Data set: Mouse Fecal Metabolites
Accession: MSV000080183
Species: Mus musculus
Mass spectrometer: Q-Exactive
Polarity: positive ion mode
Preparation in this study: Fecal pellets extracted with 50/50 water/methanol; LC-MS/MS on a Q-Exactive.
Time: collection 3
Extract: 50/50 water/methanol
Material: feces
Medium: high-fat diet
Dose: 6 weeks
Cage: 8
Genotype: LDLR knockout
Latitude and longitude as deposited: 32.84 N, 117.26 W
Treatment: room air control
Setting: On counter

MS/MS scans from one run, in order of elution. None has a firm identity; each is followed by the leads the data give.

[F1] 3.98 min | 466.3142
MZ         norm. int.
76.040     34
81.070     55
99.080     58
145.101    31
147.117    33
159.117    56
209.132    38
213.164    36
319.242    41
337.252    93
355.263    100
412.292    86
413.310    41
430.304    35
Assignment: [M+H]+ of C26H43NO6; probably glycocholic acid, CC(CCC(=O)NCC(=O)O)C1CCC2C3C(O)CC4CC(O)CCC4(C)C3CC(O)C12C or a near isomer. A better scan would help confirm this.
Peaks:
  76.040 C2H6NO2+
  81.070 C6H9+
  99.080 C6H11O+
  145.101 C11H13+
  147.117 C11H15+
  159.117 C12H15+
  209.132 C16H17+
  213.164 C16H21+
  319.242 C24H31+
  337.252 C24H33O+
  355.263 C24H35O2+

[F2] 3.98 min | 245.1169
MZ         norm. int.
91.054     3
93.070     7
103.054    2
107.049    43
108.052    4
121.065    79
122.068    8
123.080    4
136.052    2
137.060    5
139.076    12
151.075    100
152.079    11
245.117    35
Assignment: [M+H]+ of C15H16O3; probably Batatasin IV, COc1cc(O)cc(CCc2ccccc2O)c1 or a near isomer. Likely class: Stilbenes.
Chance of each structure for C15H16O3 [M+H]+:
  Batatasin IV, COc1cc(O)cc(CCc2ccccc2O)c1: 0.42
  COc1cc(O)cc(CCc2ccc(O)cc2)c1: 0.23
  batatasin III, COc1cc(O)cc(CCc2cccc(O)c2)c1: 0.09
  none of these: 0.26
Peaks:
  93.070 C7H9+
  107.049 C7H7O+
  121.065 C8H9O+
  137.060 C8H9O2+
  139.076 C8H11O2+
  151.075 C9H11O2+ loss of C6H6O
  245.117 C15H17O3+ precursor

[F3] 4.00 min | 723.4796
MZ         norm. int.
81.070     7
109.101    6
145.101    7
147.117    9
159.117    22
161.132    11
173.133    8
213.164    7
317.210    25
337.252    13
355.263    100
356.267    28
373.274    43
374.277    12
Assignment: Small ions: 173.133 C13H17+, 161.132 C12H17+, 159.117 C12H15+, 147.117 C11H15+, 145.101 C11H13+, 109.101 C8H13+, 81.070 C6H9+.

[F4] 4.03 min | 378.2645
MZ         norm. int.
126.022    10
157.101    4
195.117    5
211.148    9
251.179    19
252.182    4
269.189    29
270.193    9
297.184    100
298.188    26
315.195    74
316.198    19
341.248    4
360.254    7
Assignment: Ion C22H36NO4+, likely [M+NH4]+ of C22H32O4; structure open. Likely class: Prenol lipids.
Peaks:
  157.101 C12H13+
  195.117 C15H15+
  251.179 C19H23+
  269.189 C19H25O+
  297.184 C20H25O2+ loss of C2H11NO2
  315.195 C20H27O3+ loss of C2H9NO
  360.254 C22H34NO3+ loss of H2O

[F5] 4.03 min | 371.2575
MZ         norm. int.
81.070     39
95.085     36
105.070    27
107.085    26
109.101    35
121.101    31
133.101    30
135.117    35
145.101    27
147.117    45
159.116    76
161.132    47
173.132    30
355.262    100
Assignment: Composition C24H35O3+; not identified further. Likely class: Steroids and steroid derivatives.
Chance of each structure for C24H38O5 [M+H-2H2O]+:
  CC(CCC(=O)O)C1CCC2C3C(O)C(=O)C4CC(O)CCC4(C)C3CCC12C: 0.10
  none of these: 0.90
Peaks:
  81.070 C6H9+
  95.085 C7H11+
  105.070 C8H9+
  107.085 C8H11+
  109.101 C8H13+
  121.101 C9H13+
  133.101 C10H13+
  135.117 C10H15+
  145.101 C11H13+
  147.117 C11H15+
  159.116 C12H15+
  161.132 C12H17+
  173.132 C13H17+

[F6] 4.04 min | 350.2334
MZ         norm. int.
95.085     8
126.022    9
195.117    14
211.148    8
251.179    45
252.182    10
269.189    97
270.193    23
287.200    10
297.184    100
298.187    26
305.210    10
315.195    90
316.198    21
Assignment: [M+NH4]+ of C20H28O4; a weak lead is CC(C)(O)c1ccc2c(c1)C(O)CC1C(C)(C(=O)O)CCCC21C or something close to it.
Chance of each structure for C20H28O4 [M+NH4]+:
  CC(C)(O)c1ccc2c(c1)C(O)CC1C(C)(C(=O)O)CCCC21C: 0.27
  CC(CO)c1ccc2c(c1)C(O)CC1C(C)(C(=O)O)CCCC21C: 0.12
  1beta,7beta-Dihydroxydehydroabietic acid, CC(C)c1ccc2c(c1)C(O)CC1C(C)(C(=O)O)CCC(O)C21C: 0.05
  CC(C)(O)c1ccc2c(c1)CCC1C(C)(C(=O)O)CCC(O)C21C: 0.03
  CC(O)(CO)c1ccc2c(c1)CCC1C(C)(C(=O)O)CCCC21C: 0.03
  none of these: 0.50
Peaks:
  95.085 C7H11+
  251.179 C19H23+ loss of CH9NO4
  269.189 C19H25O+ loss of CH7NO3
  287.200 C19H27O2+ loss of CH5NO2
  297.184 C20H25O2+ loss of 2 H2O + NH3
  305.210 C19H29O3+ loss of CH3NO
  315.195 C20H27O3+ loss of H2O + NH3

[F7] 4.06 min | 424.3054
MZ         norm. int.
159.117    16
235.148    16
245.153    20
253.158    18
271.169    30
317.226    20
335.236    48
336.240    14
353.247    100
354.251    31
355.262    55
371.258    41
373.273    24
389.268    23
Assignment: Tentatively 7-Ketodeoxycholic acid, CC(CCC(=O)O)C1CCC2C3C(=O)CC4CC(O)CCC4(C)C3CC(O)C12C (C24H38O5, [M+NH4]+).
Chance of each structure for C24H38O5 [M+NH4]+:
  7-Ketodeoxycholic acid, CC(CCC(=O)O)C1CCC2C3C(=O)CC4CC(O)CCC4(C)C3CC(O)C12C: 0.67
  none of these: 0.33
Peaks:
  159.117 C12H15+
  335.236 C24H31O+ loss of H11NO4
  353.247 C24H33O2+ loss of H9NO3
  371.258 C24H35O3+ loss of 2 H2O + NH3
  389.268 C24H37O4+ loss of H2O + NH3

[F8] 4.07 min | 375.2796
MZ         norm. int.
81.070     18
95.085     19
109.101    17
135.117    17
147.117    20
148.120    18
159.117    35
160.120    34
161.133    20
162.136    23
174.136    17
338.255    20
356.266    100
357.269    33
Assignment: Small ions: 161.133 C12H17+, 159.117 C12H15+, 147.117 C11H15+, 135.117 C10H15+, 109.101 C8H13+, 95.085 C7H11+, 81.070 C6H9+.

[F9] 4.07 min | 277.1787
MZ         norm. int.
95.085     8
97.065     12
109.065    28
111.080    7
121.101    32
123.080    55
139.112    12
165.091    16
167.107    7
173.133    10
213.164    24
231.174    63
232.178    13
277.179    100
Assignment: Tentatively 13-Keto-8(14)-Podocarpen-18-oic acid, CC1(C(=O)O)CCCC2(C)C3CCC(=O)C=C3CCC12 (C17H24O3, [M+H]+).
Chance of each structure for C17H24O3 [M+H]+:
  13-Keto-8(14)-Podocarpen-18-oic acid, CC1(C(=O)O)CCCC2(C)C3CCC(=O)C=C3CCC12: 0.61
  none of these: 0.39
Peaks:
  95.085 C7H11+
  97.065 C6H9O+
  109.065 C7H9O+
  111.080 C7H11O+
  121.101 C9H13+
  123.080 C8H11O+
  139.112 C9H15O+
  165.091 C10H13O2+
  167.107 C10H15O2+
  173.133 C13H17+
  213.164 C16H21+ loss of CH2O2 + H2O
  231.174 C16H23O+ loss of CH2O2
  277.179 C17H25O3+ precursor

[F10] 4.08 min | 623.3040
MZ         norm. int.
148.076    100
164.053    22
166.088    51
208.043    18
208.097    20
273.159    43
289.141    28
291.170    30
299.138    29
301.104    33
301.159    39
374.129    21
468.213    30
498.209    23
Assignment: Ion C33H43N4O8+, likely [M+H]+ of C33H42N4O8; structure open. Likely class: Tetrapyrroles and derivatives.
Peaks:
  148.076 C9H10NO+
  208.097 C11H14NO3+
  273.159 C16H21N2O2+
  289.141 C12H21N2O6+
  291.170 C16H23N2O3+
  299.138 C17H19N2O3+
  301.104 C12H17N2O7+
  301.159 C22H21O+
  468.213 C25H30N3O6+
  498.209 C25H30N4O7+•

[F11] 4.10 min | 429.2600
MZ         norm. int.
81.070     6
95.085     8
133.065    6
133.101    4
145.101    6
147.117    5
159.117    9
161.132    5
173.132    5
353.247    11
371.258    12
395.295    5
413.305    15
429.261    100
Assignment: Ion C24H38NaO5+, likely [M+Na]+ of C24H38O5; structure open. Likely class: Steroids and steroid derivatives.
Chance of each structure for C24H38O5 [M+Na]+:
  3alpha,6beta,7beta-Trihydroxy-5beta-chol-22-en-24-oic Acid, CC(C=CC(=O)O)C1CCC2C3C(O)C(O)C4CC(O)CCC4(C)C3CCC12C: 0.09
  7-Ketodeoxycholic acid, CC(CCC(=O)O)C1CCC2C3C(=O)CC4CC(O)CCC4(C)C3CC(O)C12C: 0.09
  none of these: 0.82
Peaks:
  81.070 C6H9+
  95.085 C7H11+
  133.065 C9H9O+
  133.101 C10H13+
  145.101 C11H13+
  147.117 C11H15+
  159.117 C12H15+
  161.132 C12H17+
  173.132 C13H17+
  429.261 C24H38NaO5+ precursor

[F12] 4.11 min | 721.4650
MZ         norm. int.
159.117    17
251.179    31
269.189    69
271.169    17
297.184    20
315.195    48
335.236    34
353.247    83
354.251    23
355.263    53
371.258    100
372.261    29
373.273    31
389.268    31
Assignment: Ion formula probably C44H65O8+. This ion alone may not settle the call.
Peaks:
  159.117 C12H15+
  251.179 C19H23+
  269.189 C19H25O+
  271.169 C18H23O2+
  297.184 C20H25O2+
  315.195 C20H27O3+
  335.236 C24H31O+
  353.247 C24H33O2+
  355.263 C24H35O2+
  371.258 C24H35O3+
  373.273 C24H37O3+
  389.268 C24H37O4+

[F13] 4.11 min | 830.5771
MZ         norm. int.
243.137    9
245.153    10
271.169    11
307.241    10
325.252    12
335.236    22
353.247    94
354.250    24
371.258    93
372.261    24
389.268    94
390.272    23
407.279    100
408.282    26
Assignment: [2M+NH4]+ of C24H38O5; probably 3-Dehydrocholic acid, CC(CCC(=O)O)C1CCC2C3C(O)CC4CC(=O)CCC4(C)C3CC(O)C12C or a near isomer. Likely class: Steroids and steroid derivatives. This ion alone may not settle the call.
Peaks:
  243.137 C16H19O2+
  245.153 C16H21O2+
  271.169 C18H23O2+
  307.241 C23H31+
  325.252 C23H33O+
  335.236 C24H31O+
  353.247 C24H33O2+
  371.258 C24H35O3+
  389.268 C24H37O4+
  407.279 C24H39O5+

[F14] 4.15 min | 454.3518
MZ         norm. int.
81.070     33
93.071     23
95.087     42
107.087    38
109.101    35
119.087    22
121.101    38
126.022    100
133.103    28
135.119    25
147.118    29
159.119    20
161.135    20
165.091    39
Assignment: Composition C26H48NO5+; not identified further. A better scan would help confirm this.

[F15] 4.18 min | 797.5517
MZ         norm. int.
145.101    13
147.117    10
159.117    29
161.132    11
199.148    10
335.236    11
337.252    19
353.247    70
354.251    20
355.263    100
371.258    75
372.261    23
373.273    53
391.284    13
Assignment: Small ions: 161.132 C12H17+, 159.117 C12H15+, 147.117 C11H15+, 145.101 C11H13+.

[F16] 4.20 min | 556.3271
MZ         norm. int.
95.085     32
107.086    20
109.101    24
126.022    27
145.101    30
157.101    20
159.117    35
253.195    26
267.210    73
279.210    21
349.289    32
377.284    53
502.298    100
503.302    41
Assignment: Ion formula probably C29H50NO7S+.
Peaks:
  95.085 C7H11+
  107.086 C8H11+
  109.101 C8H13+
  126.022 C2H8NO3S+
  145.101 C11H13+
  157.101 C12H13+
  159.117 C12H15+
  253.195 C19H25+
  267.210 C20H27+
  279.210 C21H27+
  349.289 C26H37+
  377.284 C27H37O+
  502.298 C29H44NO4S+ loss of 3 H2O

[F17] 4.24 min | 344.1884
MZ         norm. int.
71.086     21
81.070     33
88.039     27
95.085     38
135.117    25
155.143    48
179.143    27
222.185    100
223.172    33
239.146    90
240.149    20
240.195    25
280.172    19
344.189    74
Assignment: Ion C17H30NO4S+, likely [M+H]+ of C17H29NO4S; structure open. Likely class: Carboxylic acids and derivatives.
Peaks:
  71.086 C5H11+
  81.070 C6H9+
  88.039 C3H6NO2+
  95.085 C7H11+
  135.117 C10H15+
  155.143 C10H19O+
  179.143 C12H19O+
  222.185 C14H24NO+
  239.146 C14H23OS+
  240.195 C14H26NO2+
  280.172 C16H26NOS+ loss of CH2O2 + H2O
  344.189 C17H30NO4S+ precursor

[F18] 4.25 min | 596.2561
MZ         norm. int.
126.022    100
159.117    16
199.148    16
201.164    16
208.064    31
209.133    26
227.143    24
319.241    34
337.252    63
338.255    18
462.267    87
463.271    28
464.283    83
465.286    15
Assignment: [M+H]+ of C26H45NO10S2; a weak lead is 3-Sulfocholyltaurine, CC(CCC(=O)NCCS(=O)(=O)O)C1CCC2C3C(O)CC4CC(OS(=O)(=O)O)CCC4(C)C3CC(O)C12C or something close to it. Likely class: Steroids and steroid derivatives.
Chance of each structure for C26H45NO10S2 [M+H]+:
  3-Sulfocholyltaurine, CC(CCC(=O)NCCS(=O)(=O)O)C1CCC2C3C(O)CC4CC(OS(=O)(=O)O)CCC4(C)C3CC(O)C12C: 0.18
  CC(CCC(=O)NCCS(=O)(=O)O)C1CCC2C3C(OS(=O)(=O)O)CC4CC(O)CCC4(C)C3CC(O)C12C: 0.09
  CC(CCC(=O)NCCS(=O)(=O)O)C1CCC2C3C(OS(=O)(=O)O)C(O)C4CC(O)CCC4(C)C3CCC12C: 0.05
  none of these: 0.68
Peaks:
  126.022 C2H8NO3S+
  159.117 C12H15+
  199.148 C15H19+
  201.164 C15H21+
  208.064 C7H14NO4S+
  209.133 C16H17+
  227.143 C16H19O+
  319.241 C24H31+
  337.252 C24H33O+
  462.267 C22H40NO9+
  464.283 C22H42NO9+

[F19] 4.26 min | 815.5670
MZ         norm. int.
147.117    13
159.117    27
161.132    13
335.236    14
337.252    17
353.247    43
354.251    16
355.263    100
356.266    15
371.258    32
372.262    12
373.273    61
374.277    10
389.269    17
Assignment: Small ions: 161.132 C12H17+, 159.117 C12H15+, 147.117 C11H15+.

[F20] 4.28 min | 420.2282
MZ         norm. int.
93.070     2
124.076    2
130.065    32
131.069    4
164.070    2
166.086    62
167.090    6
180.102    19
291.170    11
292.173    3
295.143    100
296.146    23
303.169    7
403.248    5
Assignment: Ion formula probably C25H30N3O3+.
Peaks:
  130.065 C9H8N+
  166.086 C9H12NO2+
  180.102 C10H14NO2+
  291.170 C16H23N2O3+
  295.143 C18H19N2O2+
  303.169 C17H23N2O3+

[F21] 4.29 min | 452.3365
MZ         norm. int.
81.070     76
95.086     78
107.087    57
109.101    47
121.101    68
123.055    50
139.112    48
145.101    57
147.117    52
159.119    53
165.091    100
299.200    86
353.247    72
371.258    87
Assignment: Ion formula probably C26H46NO5+.
Peaks:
  81.070 C6H9+
  95.086 C7H11+
  109.101 C8H13+
  121.101 C9H13+
  139.112 C9H15O+
  145.101 C11H13+
  147.117 C11H15+
  165.091 C10H13O2+
  353.247 C24H33O2+ loss of C2H13NO3
  371.258 C24H35O3+ loss of C2H11NO2

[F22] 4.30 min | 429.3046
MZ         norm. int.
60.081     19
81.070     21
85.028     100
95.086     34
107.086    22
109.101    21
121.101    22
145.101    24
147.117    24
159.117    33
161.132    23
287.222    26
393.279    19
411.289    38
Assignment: Ion formula probably C21H41N4O5+. The call may need more than this one scan.
Peaks:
  60.081 C3H10N+
  81.070 C6H9+
  85.028 C4H5O2+
  95.086 C7H11+
  107.086 C8H11+
  109.101 C8H13+
  121.101 C9H13+
  145.101 C11H13+
  147.117 C11H15+
  159.117 C12H15+
  161.132 C12H17+
  287.222 C16H31O4+

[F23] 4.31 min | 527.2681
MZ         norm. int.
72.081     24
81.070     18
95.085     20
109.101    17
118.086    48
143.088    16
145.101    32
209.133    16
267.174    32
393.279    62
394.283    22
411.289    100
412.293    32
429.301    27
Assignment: Ion formula probably C27H43O8S+. A better scan would help confirm this.

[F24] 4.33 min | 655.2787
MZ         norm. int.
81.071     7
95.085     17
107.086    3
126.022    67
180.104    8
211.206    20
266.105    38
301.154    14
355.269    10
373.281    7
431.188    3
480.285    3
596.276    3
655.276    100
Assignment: Small ions: 95.085 C7H11+, 81.071 C6H9+.

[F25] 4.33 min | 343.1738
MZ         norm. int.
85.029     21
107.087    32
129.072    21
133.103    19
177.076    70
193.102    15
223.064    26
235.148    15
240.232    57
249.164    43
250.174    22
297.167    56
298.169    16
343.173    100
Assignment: Small ions: 85.029 C4H5O2+.

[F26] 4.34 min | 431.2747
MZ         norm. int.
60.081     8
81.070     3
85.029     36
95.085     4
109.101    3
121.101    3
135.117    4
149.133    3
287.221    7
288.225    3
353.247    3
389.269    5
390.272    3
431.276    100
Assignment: [M+Na]+ of C24H40O5; a weak lead is cholic acid, CC(CCC(=O)O)C1CCC2C3C(O)CC4CC(O)CCC4(C)C3CC(O)C12C or something close to it. Likely class: Steroids and steroid derivatives. A better scan would help confirm this.
Peaks:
  81.070 C6H9+
  85.029 C4H5O2+
  95.085 C7H11+
  109.101 C8H13+
  121.101 C9H13+
  135.117 C10H15+
  149.133 C11H17+
  287.221 C16H31O4+
  431.276 C24H40NaO5+ precursor

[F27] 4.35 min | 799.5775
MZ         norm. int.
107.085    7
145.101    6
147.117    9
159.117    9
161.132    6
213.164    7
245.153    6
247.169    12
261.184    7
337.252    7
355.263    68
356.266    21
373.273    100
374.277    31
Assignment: Ion formula probably C48H79O9+. This ion alone may not settle the call.
Peaks:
  107.085 C8H11+
  145.101 C11H13+
  147.117 C11H15+
  159.117 C12H15+
  161.132 C12H17+
  213.164 C16H21+
  245.153 C16H21O2+
  247.169 C16H23O2+
  261.184 C17H25O2+
  337.252 C24H33O+
  355.263 C24H35O2+
  373.273 C24H37O3+

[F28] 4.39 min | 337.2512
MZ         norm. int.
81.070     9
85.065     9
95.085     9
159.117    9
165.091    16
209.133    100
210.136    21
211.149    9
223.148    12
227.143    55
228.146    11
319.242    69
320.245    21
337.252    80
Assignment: Ion formula probably C24H33O+.
Peaks:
  81.070 C6H9+
  85.065 C5H9O+
  95.085 C7H11+
  159.117 C12H15+
  209.133 C16H17+
  211.149 C16H19+
  223.148 C17H19+
  227.143 C16H19O+
  319.242 C24H31+ loss of H2O
  337.252 C24H33O+ precursor

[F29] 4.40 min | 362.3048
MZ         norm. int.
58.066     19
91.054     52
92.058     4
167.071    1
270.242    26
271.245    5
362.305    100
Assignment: [M]+ of C23H40NO2; probably C[N+](C)(CCCCCCCCCCCCCC(=O)O)Cc1ccccc1 or a near isomer. Likely class: Benzene and substituted derivatives.
Chance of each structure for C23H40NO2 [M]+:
  C[N+](C)(CCCCCCCCCCCCCC(=O)O)Cc1ccccc1: 0.77
  none of these: 0.23
Peaks:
  58.066 C3H8N+
  91.054 C7H7+
  270.242 C16H32NO2+ loss of C7H8
  362.305 C23H40NO2+ precursor
